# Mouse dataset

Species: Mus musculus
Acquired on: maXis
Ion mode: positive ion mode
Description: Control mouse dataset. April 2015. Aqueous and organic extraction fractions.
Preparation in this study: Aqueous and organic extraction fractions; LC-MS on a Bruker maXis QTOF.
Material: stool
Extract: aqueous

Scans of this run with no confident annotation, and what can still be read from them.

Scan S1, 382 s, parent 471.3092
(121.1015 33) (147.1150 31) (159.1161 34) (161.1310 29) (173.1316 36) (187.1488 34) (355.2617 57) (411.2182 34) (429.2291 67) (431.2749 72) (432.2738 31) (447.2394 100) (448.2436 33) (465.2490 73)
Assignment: Ion formula probably C29H43O5+. Estimated probability 0.69.

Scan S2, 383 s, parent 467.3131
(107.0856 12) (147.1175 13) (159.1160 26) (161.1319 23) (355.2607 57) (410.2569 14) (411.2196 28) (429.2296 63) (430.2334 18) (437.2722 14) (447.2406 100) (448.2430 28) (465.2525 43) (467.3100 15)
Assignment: Ion formula probably C30H43O4+. Another ion of the same compound would help confirm this. Some main peaks are unassigned, so the spectrum may be mixed.

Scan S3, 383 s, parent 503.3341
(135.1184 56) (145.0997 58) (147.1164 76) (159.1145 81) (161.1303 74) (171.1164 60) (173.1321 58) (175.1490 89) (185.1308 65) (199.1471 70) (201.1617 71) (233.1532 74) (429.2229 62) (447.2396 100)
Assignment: Composition C30H47O6+; not identified further.

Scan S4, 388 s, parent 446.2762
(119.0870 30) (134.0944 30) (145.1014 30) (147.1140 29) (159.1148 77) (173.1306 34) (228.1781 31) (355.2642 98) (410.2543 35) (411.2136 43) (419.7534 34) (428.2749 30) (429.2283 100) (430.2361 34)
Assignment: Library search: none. No confident formula. Losses from the precursor: 2 H2O to 410.2543. By mass alone: 145.1014 C11H13+.

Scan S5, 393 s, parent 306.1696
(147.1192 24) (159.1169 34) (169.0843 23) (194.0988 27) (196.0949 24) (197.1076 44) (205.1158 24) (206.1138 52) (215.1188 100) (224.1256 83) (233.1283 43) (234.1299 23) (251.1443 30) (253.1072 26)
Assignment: Ion formula probably C17H24NO4+. Some main peaks are unassigned, so the spectrum may be mixed.

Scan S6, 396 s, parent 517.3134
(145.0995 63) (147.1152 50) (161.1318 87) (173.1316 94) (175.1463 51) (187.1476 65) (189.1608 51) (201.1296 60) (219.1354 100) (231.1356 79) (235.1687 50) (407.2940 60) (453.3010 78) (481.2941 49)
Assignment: Ion C30H45O7+, likely [M+H]+ of C30H44O7; structure open. Estimated probability 0.88.

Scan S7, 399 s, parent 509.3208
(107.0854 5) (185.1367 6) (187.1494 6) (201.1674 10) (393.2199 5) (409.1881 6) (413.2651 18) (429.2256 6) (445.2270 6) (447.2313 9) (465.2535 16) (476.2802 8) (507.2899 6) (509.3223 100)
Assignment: Composition C30H46NaO5+; not identified further. Another ion of the same compound would help confirm this.

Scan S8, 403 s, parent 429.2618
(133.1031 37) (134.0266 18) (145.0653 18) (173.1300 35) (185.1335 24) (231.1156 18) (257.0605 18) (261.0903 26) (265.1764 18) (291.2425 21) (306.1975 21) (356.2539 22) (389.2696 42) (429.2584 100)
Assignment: Ion formula probably C26H37O5+. Some main peaks are unassigned, so the spectrum may be mixed.
